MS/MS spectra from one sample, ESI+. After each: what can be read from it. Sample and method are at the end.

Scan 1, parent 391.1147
105.070 / 11 C8H9+; 107.049 / 13 C7H7O+; 107.086 / 4; 133.065 / 100 C9H9O+; 134.068 / 5; 135.061 / 59; 136.064 / 3; 145.101 / 18 C11H13+; 147.044 / 4 C9H7O2+; 147.117 / 3; 149.024 / 17 C8H5O3+; 149.133 / 7; 161.060 / 32 C10H9O2+; 199.149 / 3; 201.072 / 18; 201.164 / 3; 213.164 / 3; 215.180 / 5; 244.093 / 4; 309.258 / 27; 310.261 / 7; 319.242 / 3; 337.253 / 5; 355.263 / 11; 356.267 / 3; 364.151 / 6; 373.274 / 4; 391.115 / 60 C21H20NaO6+ (precursor)
Call: Likely formula C21H20O6 ([M+Na]+, ion C21H20NaO6+). This scan alone may not settle the call. RT = 4.7 min.
Possible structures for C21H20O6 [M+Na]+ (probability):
  0.15 curcumin, COc1cc(C=CC(=O)CC(=O)C=Cc2ccc(O)c(OC)c2)ccc1O
  0.85 something else

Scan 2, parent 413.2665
55.055 / 1 C4H7+; 60.045 / 1; 67.055 / 2 C5H7+; 69.070 / 1 C5H9+; 72.045 / 1; 81.070 / 3 C6H9+; 83.049 / 1 C5H7O+; 93.070 / 1 C7H9+; 95.086 / 2 C7H11+; 97.101 / 1 C7H13+; 101.060 / 1 C5H9O2+; 107.086 / 2 C8H11+; 109.101 / 1 C8H13+; 118.050 / 4; 119.086 / 8 C9H11+; 121.101 / 2 C9H13+; 135.081 / 1 C9H11O+; 135.117 / 1 C10H15+; 142.087 / 3; 145.029 / 4 C9H5O2+; 155.070 / 3 C8H11O3+; 160.097 / 5; 177.055 / 17 C10H9O3+; 215.180 / 1 C16H23+; 296.258 / 3; 395.297 / 1; 396.311 / 1; 413.266 / 100 C24H38NaO4+ (precursor)
Call: Best ion formula, uncertain: C24H38NaO4+. RT = 4.7 min.
Possible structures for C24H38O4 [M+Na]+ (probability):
  0.12 3a,7k-chenodeoxy-cholic-acid, CC(CCC(=O)O)C1CCC2C3C(=O)CC4CC(O)CCC4(C)C3CCC12C
  0.07 12-Ketolithocholic acid, CC(CCC(=O)O)C1CCC2C3CCC4CC(O)CCC4(C)C3CC(=O)C12C
  0.06 tetradecyl (E)-3-(4-hydroxy-3-methoxyphenyl)prop-2-enoate, CCCCCCCCCCCCCCOC(=O)C=Cc1ccc(O)c(OC)c1
  0.05 12alpha-hydroxy-3-oxo-5beta-cholan-24-oate, CC(CCC(=O)O)C1CCC2C3CCC4CC(=O)CCC4(C)C3CC(O)C12C
  0.04 COc1cc(C=CC(=O)OCCCCCCCCCCCC(C)C)ccc1O (in silico)
  0.66 something else

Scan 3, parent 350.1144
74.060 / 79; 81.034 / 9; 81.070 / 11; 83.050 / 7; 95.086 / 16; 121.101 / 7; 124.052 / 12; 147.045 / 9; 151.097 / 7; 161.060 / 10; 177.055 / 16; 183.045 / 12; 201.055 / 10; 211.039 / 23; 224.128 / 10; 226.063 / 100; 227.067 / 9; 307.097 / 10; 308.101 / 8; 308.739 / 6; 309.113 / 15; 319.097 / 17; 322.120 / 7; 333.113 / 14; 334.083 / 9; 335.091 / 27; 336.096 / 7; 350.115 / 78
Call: Low-mass fragments fit 121.101 C9H13+, 95.086 C7H11+, 83.050 C5H7O+, 81.070 C6H9+, 81.034 C5H5O+, 74.060 C3H8NO+. Ranked ion formulas (unconfirmed): C14H21N3NaO4S+ 0.12; C17H21NO5P+ 0.10. RT = 4.7 min

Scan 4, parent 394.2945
72.045 / 26 C3H6NO+; 81.070 / 3; 95.049 / 5 C6H7O+; 95.086 / 3; 99.044 / 4; 118.050 / 100 C4H8NO3+; 119.054 / 3; 142.086 / 3; 155.070 / 14 C8H11O3+; 294.243 / 8 C18H32NO2+; 394.295 / 49 C23H40NO4+ (precursor)
Call: Best ion formula, uncertain: C23H40NO4+. RT = 4.8 min

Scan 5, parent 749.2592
117.034 / 4 C8H5O+; 137.060 / 5 C8H9O2+; 145.029 / 41 C9H5O2+; 146.032 / 4; 177.055 / 100 C10H9O3+; 178.058 / 9; 231.065 / 11 C13H11O4+; 257.081 / 12 C15H13O4+; 259.097 / 8 C15H15O4+
Call: Best ion formula, uncertain: C43H41O12+. RT = 4.8 min

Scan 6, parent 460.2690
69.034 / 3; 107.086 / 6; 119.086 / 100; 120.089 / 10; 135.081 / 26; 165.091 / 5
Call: Ranked ion formulas (unconfirmed): C26H38NO6+ 0.75. If C26H38NO6+: fragments: 165.091 C10H13O2+, 135.081 C9H11O+, 119.086 C9H11+, 107.086 C8H11+. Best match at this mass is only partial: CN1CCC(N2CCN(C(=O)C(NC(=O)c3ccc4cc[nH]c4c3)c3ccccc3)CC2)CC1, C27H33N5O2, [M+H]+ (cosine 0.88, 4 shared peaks). RT = 4.8 min

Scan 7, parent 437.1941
55.055 / 3 C4H7+; 62.982 / 3; 67.055 / 3 C5H7+; 81.070 / 4 C6H9+; 83.049 / 3 C5H7O+; 91.890 / 3; 95.049 / 3 C6H7O+; 95.086 / 6 C7H11+; 97.065 / 3 C6H9O+; 99.044 / 5 C5H7O2+; 107.086 / 3 C8H11+; 109.101 / 3 C8H13+; 111.044 / 2 C6H7O2+; 113.060 / 4 C6H9O2+; 125.060 / 3 C7H9O2+; 142.087 / 3; 145.028 / 4 C9H5O2+; 145.101 / 3 C11H13+; 147.117 / 3 C11H15+; 149.024 / 2 C8H5O3+; 149.133 / 3 C11H17+; 155.070 / 8 C8H11O3+; 160.097 / 4; 173.081 / 2 C8H13O4+; 177.055 / 3 C10H9O3+; 336.290 / 4; 337.293 / 3; 437.194 / 100 C24H30NaO6+ (precursor)
Call: [M+Na]+ of C24H30O6; a weak lead is Eplerenone, COC(=O)C1CC2=CC(=O)CCC2(C)C23OC2CC2(C)C(CCC24CCC(=O)O4)C13 or something close to it. This scan alone may not settle the call. RT = 4.8 min.
Possible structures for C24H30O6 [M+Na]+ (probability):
  0.21 Eplerenone, COC(=O)C1CC2=CC(=O)CCC2(C)C23OC2CC2(C)C(CCC24CCC(=O)O4)C13
  0.79 something else

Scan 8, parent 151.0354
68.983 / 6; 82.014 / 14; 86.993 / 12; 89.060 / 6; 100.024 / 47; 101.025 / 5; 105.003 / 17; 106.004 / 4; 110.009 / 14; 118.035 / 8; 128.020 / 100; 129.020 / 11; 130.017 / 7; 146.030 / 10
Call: Probably not a sample metabolite as such: magnesium adduct ion, MgC5H7N2O2+. RT = 4.9 min

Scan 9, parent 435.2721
67.055 / 9 C5H7+; 69.070 / 10 C5H9+; 79.054 / 5 C6H7+; 81.070 / 7 C6H9+; 91.889 / 5; 95.086 / 9 C7H11+; 97.065 / 6 C6H9O+; 99.044 / 6 C5H7O2+; 105.070 / 6 C8H9+; 107.086 / 7 C8H11+; 109.101 / 8 C8H13+; 119.086 / 16 C9H11+; 120.089 / 5; 121.101 / 5 C9H13+; 133.102 / 7 C10H13+; 141.067 / 6; 145.102 / 5 C11H13+; 149.023 / 5 C8H5O3+; 158.081 / 9; 160.097 / 7; 321.301 / 5; 333.239 / 9; 361.275 / 6 C23H37O3+; 375.251 / 16 C21H36NaO4+; 381.315 / 6; 399.325 / 7; 417.312 / 6; 435.272 / 100 C23H40NaO6+ (precursor)
Call: Best ion formula, uncertain: C23H40NaO6+. This scan alone may not settle the call. RT = 4.9 min.
Possible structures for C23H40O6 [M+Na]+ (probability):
  0.12 COC1CCC(C)(OC(C)=O)C2OC(CC1(C)O)C1C2C(C(C)C)CCC1(C)O
  0.88 something else

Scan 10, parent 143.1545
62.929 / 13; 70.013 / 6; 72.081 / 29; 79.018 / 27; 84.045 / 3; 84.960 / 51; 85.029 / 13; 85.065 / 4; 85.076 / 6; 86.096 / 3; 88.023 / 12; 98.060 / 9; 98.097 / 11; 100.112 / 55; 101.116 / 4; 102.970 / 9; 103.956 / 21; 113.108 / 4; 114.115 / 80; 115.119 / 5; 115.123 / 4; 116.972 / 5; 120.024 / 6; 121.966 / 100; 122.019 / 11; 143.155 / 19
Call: Likely formula C8H18N2 ([M+H]+, ion C8H19N2+). Some main peaks are unassigned, so the spectrum may be mixed. RT = 4.9 min

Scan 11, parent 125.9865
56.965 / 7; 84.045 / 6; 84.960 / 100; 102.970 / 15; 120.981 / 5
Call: Probably not a sample metabolite as such: calcium adduct ion, CaC3H4NO2+. RT = 4.9 min

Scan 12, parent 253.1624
57.070 / 7 C4H9+; 69.070 / 6 C5H9+; 81.070 / 9 C6H9+; 83.086 / 5 C6H11+; 87.044 / 4; 93.070 / 7 C7H9+; 95.086 / 16 C7H11+; 105.070 / 15 C8H9+; 107.086 / 12 C8H11+; 109.101 / 10 C8H13+; 119.086 / 58 C9H11+; 120.089 / 8; 121.101 / 11 C9H13+; 123.117 / 9 C9H15+; 133.102 / 8 C10H13+; 137.133 / 4 C10H17+; 147.117 / 12 C11H15+; 149.132 / 4 C11H17+; 159.117 / 5 C12H15+; 161.132 / 4 C12H17+; 163.148 / 4 C12H19+; 175.149 / 4 C13H19+; 179.106 / 3; 195.138 / 4; 201.164 / 4 C15H21+; 203.180 / 13 C15H23+; 204.183 / 3; 253.162 / 100 C15H25OS+ (precursor)
Call: Best ion formula, uncertain: C15H25OS+. RT = 4.9 min

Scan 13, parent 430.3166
67.055 / 20 C5H7+; 69.070 / 11 C5H9+; 79.054 / 11 C6H7+; 81.034 / 51 C5H5O+; 81.070 / 22 C6H9+; 83.086 / 15 C6H11+; 91.054 / 10 C7H7+; 93.070 / 17 C7H9+; 95.049 / 13 C6H7O+; 95.086 / 15 C7H11+; 107.086 / 14 C8H11+; 109.101 / 12 C8H13+; 119.086 / 56 C9H11+; 121.065 / 20 C8H9O+; 121.102 / 18 C9H13+; 131.086 / 16 C10H11+; 133.102 / 14 C10H13+; 135.081 / 27 C9H11O+; 135.117 / 11 C10H15+; 145.102 / 14 C11H13+; 193.123 / 19 C12H17O2+; 195.139 / 100 C12H19O2+; 196.142 / 17; 211.133 / 20 C12H19O3+; 235.169 / 23 C15H23O2+; 299.237 / 12 C21H31O+; 317.248 / 31 C21H33O2+; 318.250 / 11
Call: Best ion formula, uncertain: C23H44NO6+. RT = 4.9 min

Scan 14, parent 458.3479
67.055 / 9 C5H7+; 69.070 / 6 C5H9+; 73.029 / 5 C3H5O2+; 81.034 / 6 C5H5O+; 81.070 / 11 C6H9+; 91.054 / 6 C7H7+; 95.086 / 11 C7H11+; 99.044 / 6 C5H7O2+; 99.081 / 6 C6H11O+; 107.086 / 11 C8H11+; 109.101 / 8 C8H13+; 119.086 / 100 C9H11+; 123.056 / 5; 133.102 / 6 C10H13+; 135.081 / 25 C9H11O+; 135.117 / 4 C10H15+; 137.096 / 5 C9H13O+; 139.076 / 5 C8H11O2+; 141.066 / 24; 145.102 / 6 C11H13+; 149.097 / 5 C10H13O+; 161.132 / 5 C12H17+; 165.092 / 7 C10H13O2+; 189.164 / 7 C14H21+; 194.849 / 5; 195.139 / 7 C12H19O2+; 297.952 / 4; 420.971 / 5
Call: Best ion formula, uncertain: C25H48NO6+. The call may need more than this one scan. RT = 4.9 min.
Possible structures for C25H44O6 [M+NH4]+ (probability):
  0.13 CCCCCCC(C)(C)c1ccc(OCCOCCOCCOCCOCCO)cc1
  0.11 CCCCCCCCCc1ccc(OCCOCCOCCOCCOCCO)cc1
  0.76 something else

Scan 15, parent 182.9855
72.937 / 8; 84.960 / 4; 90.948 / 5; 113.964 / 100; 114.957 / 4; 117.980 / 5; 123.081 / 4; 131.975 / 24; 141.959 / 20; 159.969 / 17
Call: Likely inorganic or metal-containing ion. RT = 4.9 min

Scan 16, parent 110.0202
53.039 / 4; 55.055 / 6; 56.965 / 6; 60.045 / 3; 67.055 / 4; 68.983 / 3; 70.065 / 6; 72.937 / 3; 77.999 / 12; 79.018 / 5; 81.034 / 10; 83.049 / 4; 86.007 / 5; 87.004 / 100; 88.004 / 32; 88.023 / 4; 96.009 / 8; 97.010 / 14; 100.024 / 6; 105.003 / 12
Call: Probably not a sample metabolite as such: magnesium adduct ion, MgC2H4N3O+. RT = 4.9 min

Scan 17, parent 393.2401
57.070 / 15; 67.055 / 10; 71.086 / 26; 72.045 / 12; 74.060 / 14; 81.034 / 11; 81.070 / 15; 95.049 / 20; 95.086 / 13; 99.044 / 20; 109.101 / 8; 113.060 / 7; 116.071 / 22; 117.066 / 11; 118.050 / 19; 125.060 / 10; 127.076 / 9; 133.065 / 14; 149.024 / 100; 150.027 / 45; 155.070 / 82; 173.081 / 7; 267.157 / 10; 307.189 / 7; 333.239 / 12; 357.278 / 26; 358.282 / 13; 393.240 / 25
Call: Best ion formula, uncertain: C21H38KO4+. Another ion of the same compound would help confirm this. RT = 5.0 min

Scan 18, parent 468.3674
59.050 / 8 C3H7O+; 81.070 / 8 C6H9+; 89.060 / 5; 95.086 / 12 C7H11+; 97.101 / 6 C7H13+; 105.070 / 6 C8H9+; 107.086 / 6 C8H11+; 109.101 / 6 C8H13+; 119.086 / 7 C9H11+; 126.055 / 6; 130.050 / 6; 133.102 / 12 C10H13+; 135.117 / 7 C10H15+; 145.101 / 13 C11H13+; 147.117 / 11 C11H15+; 149.133 / 5 C11H17+; 159.117 / 12 C12H15+; 174.113 / 14 C8H16NO3+; 190.071 / 17 C7H12NO5+; 213.165 / 11 C16H21+; 227.180 / 6 C17H23+; 255.210 / 6; 350.306 / 11 C22H40NO2+; 379.300 / 6 C27H39O+; 397.311 / 100 C27H41O2+; 398.314 / 30; 415.321 / 31 C27H43O3+; 416.324 / 16
Call: [M+NH4]+ of C27H46O5, probably trihydroxycholestanoic acid, CC(CCCC(C)C1CCC2C3C(O)CC4CC(O)CCC4(C)C3CC(O)C12C)C(=O)O. RT = 5.0 min.
Possible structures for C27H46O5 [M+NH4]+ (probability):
  0.74 trihydroxycholestanoic acid, CC(CCCC(C)C1CCC2C3C(O)CC4CC(O)CCC4(C)C3CC(O)C12C)C(=O)O
  0.03 CC(CCCC(C)C1CC(O)C2C3C(O)CC4CC(O)CCC4(C)C3CCC12C)C(=O)O
  0.23 something else

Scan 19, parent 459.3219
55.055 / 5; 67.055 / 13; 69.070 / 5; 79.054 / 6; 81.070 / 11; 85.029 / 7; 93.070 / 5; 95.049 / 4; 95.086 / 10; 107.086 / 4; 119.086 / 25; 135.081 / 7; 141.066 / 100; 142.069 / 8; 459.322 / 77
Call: Ranked ion formulas (unconfirmed): C27H43N2O4+ 0.82. Top candidate: [M+H]+ of C27H42N2O4. If C27H43N2O4+: assigned ions: 141.066 C6H9N2O2+, 135.081 C9H11O+, 119.086 C9H11+, 107.086 C8H11+, 95.086 C7H11+, 93.070 C7H9+, 85.029 C4H5O2+, 81.070 C6H9+, 79.054 C6H7+, 69.070 C5H9+, 67.055 C5H7+, 55.055 C4H7+. RT = 5.0 min
